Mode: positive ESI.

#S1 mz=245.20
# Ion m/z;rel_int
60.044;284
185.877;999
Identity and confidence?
Reads as inorganic or metal-containing ion. This scan alone may not settle the call. Elutes at 155 s.

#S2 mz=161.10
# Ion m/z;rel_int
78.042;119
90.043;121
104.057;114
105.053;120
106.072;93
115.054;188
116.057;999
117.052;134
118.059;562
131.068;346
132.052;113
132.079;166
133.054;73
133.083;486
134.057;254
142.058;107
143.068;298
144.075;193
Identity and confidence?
Reads as inorganic or metal-containing ion. This scan alone may not settle the call. Elutes at 152 s.

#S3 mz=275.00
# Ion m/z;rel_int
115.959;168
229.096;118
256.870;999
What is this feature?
Reads as inorganic or metal-containing ion. This scan alone may not settle the call. Elutes at 153 s.

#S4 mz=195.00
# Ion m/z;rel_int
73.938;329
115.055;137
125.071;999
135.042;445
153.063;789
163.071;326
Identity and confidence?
Reads as inorganic or metal-containing ion. This scan alone may not settle the call. Elutes at 155 s.

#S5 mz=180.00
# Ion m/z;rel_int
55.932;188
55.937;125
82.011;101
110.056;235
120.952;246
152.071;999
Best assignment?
Reads as inorganic or metal-containing ion. This scan alone may not settle the call. Elutes at 155 s.

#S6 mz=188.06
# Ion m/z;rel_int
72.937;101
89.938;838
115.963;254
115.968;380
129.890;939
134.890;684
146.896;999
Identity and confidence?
Reads as inorganic or metal-containing ion. This scan alone may not settle the call. Elutes at 153 s.

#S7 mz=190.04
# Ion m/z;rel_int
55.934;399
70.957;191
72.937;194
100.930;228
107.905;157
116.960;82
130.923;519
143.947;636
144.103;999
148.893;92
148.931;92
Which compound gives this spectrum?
Reads as inorganic or metal-containing ion. This scan alone may not settle the call. Elutes at 153 s.

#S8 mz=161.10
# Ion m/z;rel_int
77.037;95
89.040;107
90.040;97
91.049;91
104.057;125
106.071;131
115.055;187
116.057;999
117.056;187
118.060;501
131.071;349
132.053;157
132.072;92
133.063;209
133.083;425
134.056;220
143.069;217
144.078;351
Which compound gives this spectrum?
Reads as inorganic or metal-containing ion. This scan alone may not settle the call. Elutes at 154 s.

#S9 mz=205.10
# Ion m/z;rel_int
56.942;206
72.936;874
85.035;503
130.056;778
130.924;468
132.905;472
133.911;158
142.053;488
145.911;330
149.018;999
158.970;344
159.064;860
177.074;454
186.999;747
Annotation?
Reads as inorganic or metal-containing ion. This scan alone may not settle the call. Elutes at 152 s.

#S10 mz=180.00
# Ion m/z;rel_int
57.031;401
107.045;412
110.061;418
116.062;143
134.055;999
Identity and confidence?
Reads as inorganic or metal-containing ion. This scan alone may not settle the call. Elutes at 152 s.

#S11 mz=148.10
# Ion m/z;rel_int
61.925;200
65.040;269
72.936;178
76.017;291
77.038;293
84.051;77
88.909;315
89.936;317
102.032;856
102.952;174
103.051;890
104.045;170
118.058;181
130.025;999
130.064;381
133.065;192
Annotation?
Reads as inorganic or metal-containing ion. This scan alone may not settle the call. Elutes at 154 s.

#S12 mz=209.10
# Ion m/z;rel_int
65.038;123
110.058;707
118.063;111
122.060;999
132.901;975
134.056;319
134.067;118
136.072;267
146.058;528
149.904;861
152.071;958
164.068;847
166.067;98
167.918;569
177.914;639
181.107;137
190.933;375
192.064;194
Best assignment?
Reads as inorganic or metal-containing ion. This scan alone may not settle the call. Elutes at 155 s.

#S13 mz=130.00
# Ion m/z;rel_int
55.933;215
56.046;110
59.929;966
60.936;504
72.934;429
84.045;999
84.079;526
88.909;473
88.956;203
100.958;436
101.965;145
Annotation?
Reads as inorganic or metal-containing ion. Elutes at 155 s.

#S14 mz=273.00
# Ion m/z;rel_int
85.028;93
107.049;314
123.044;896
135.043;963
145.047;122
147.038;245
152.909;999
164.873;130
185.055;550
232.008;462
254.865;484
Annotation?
Reads as inorganic or metal-containing ion. This scan alone may not settle the call. Elutes at 153 s.

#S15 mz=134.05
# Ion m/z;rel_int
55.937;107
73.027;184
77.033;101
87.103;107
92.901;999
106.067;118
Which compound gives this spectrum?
Reads as inorganic or metal-containing ion. The spectrum may be mixed. Elutes at 154 s.

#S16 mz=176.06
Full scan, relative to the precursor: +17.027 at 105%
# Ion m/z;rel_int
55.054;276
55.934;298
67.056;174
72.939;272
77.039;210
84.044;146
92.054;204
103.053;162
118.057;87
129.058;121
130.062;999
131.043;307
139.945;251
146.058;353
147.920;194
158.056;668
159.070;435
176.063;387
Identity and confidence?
Reads as inorganic or metal-containing ion. This scan alone may not settle the call. Elutes at 153 s.

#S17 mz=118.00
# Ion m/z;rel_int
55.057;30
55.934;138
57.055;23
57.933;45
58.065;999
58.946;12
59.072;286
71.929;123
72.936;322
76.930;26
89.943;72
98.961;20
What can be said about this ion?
Reads as inorganic or metal-containing ion. This scan alone may not settle the call. Elutes at 154 s.

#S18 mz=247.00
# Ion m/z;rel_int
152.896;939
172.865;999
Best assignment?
Reads as inorganic or metal-containing ion. This scan alone may not settle the call. Elutes at 153 s.

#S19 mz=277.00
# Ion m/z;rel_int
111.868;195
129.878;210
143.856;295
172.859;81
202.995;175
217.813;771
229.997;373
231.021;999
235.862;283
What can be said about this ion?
Reads as inorganic or metal-containing ion. This scan alone may not settle the call. Elutes at 152 s.

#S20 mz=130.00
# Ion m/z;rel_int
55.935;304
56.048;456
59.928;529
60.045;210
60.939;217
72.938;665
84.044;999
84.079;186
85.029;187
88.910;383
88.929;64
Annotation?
Reads as inorganic or metal-containing ion. This scan alone may not settle the call. Elutes at 152 s.

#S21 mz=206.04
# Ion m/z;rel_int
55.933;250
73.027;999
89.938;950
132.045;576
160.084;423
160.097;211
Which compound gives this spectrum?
Reads as inorganic or metal-containing ion. This scan alone may not settle the call. Elutes at 153 s.

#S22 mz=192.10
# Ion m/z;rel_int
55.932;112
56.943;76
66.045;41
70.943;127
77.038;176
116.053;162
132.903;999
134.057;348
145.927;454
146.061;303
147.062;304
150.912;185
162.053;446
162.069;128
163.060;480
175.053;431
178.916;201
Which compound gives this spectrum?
Reads as inorganic or metal-containing ion. This scan alone may not settle the call. Elutes at 154 s.

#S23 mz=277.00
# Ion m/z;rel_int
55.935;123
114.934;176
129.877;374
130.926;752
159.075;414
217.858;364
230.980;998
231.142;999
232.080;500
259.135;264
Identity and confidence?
Reads as inorganic or metal-containing ion. This scan alone may not settle the call. Elutes at 155 s.

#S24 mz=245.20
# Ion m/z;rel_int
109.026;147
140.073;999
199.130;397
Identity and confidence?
Reads as inorganic or metal-containing ion. This scan alone may not settle the call. Elutes at 152 s.

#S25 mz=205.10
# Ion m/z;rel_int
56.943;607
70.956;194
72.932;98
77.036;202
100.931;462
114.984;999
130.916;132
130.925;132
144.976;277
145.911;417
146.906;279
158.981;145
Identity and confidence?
Reads as inorganic or metal-containing ion. This scan alone may not settle the call. Elutes at 154 s.

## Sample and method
Species: Mus musculus
MS platform: ABI Sciex 5600 TripleTOF
Material: serum
Treatment: none (chow diet)
Genotype: Ahr heterozygous (Ahr+/-)
Run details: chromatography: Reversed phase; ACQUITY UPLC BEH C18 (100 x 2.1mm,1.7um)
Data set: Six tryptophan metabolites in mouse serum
